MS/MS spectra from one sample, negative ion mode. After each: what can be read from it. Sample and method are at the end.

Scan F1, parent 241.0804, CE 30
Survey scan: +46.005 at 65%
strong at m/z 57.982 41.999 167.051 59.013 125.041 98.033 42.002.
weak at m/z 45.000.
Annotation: The ion is C10H13N2O5-. This scan alone may not settle the call. Some main peaks are unassigned, so the spectrum may be mixed. Eluted at 101 s.

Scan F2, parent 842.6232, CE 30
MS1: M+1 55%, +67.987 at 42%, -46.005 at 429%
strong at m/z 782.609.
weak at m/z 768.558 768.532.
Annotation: Ion formula probably C47H88NO11-. (p = 0.57). Eluted at 101 s.
Peaks:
- 782.609 = C45H84NO9- (C2H4O2 lost)
- 768.558 = C43H78NO10- (C4H10O lost)

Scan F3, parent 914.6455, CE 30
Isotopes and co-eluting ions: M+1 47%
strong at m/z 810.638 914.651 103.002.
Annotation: Ion formula probably C50H93NO11P-. This ion alone may not settle the call. (p = 0.69). Eluted at 101 s.
Peaks:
- 914.651 = precursor
- 103.002 = C3H3O4-

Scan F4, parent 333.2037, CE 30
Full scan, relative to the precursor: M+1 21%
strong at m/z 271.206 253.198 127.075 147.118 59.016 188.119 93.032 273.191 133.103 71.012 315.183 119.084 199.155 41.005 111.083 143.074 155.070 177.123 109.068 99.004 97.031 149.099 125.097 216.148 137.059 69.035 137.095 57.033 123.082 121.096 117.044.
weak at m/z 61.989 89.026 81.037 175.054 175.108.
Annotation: Ion formula probably C20H29O4-. (p = 0.83). Eluted at 102 s.
Peaks:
- 271.206 = C19H27O- (CH2O3 lost)
- 253.198 = C19H25- (CH4O4 lost)
- 155.070 = C8H11O3-
- 147.118 = C11H15-
- 137.095 = C9H13O-
- 133.103 = C10H13-
- 127.075 = C7H11O2-
- 125.097 = C8H13O-
- 123.082 = C8H11O-
- 111.083 = C7H11O-
- 109.068 = C7H9O-
- 97.031 = C5H5O2-
- 71.012 = C3H3O2-
- 69.035 = C4H5O-
- 59.016 = C2H3O2-
- 57.033 = C3H5O-

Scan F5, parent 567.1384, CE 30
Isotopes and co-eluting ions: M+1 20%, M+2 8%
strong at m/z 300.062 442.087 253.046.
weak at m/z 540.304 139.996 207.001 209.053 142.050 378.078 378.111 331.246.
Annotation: Tentative formulas, best first: C23H27N4O11S-, score 0.19. Eluted at 102 s.

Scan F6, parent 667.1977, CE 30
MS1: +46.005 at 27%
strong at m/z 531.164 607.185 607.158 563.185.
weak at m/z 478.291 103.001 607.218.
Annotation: Ion formula probably C34H35O14-. (p = 0.57). Eluted at 102 s.
Peaks:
- 607.185 = C32H31O12- (C2H4O2 lost)
- 563.185 = C31H31O10-
- 531.164 = C30H27O9-
Chance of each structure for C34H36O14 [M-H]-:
- COC(=O)c1c(O)c2c(c(-c3c4c(c(O)c5c(OC)cc(OC)cc35)COC(C)C4O)c1C=C(OC)C(=O)O)C(OC(C)=O)C(C)OC2 0.13
- Dongtinganthracene A, COC(=O)c1c(O)c2c(c(-c3c4c(c(O)c5c(OC)cc(OC)cc35)COC(C)C4OC(C)=O)c1C=C(OC)C(=O)O)C(O)C(C)OC2 0.04
- something else 0.83

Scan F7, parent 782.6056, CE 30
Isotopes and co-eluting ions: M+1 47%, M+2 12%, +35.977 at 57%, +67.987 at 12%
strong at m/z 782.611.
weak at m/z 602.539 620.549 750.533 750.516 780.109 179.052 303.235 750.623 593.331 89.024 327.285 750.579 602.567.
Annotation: [M-H]- of HexCer 39:2;O3, C45H85NO9. This scan alone may not settle the call. (p = 0.91). Eluted at 102 s.
Peaks:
- 782.611 = precursor
- 620.549 = C35H74NO7-
- 602.539 = C35H72NO6-
- 303.235 = C20H31O2-
- 89.024 = C3H5O3-

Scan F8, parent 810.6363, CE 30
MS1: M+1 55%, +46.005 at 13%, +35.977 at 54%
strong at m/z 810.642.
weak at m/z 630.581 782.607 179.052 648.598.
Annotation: The ion is C47H86NO9-. Class: Sphingolipids. What was isolated is the M+2 isotope of that ion. (p = 0.90). Eluted at 102 s.

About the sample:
Instrument: ABI Sciex 6600 TripleTOF
Sample metadata: run type: pooled QC; method: HILIC, negative mode; sample source: holobiont; material: Holobiont; chromatography: HILIC; ACQUITY UPLC BEH Amide (100 x 2.1mm,1.7um)
Dataset: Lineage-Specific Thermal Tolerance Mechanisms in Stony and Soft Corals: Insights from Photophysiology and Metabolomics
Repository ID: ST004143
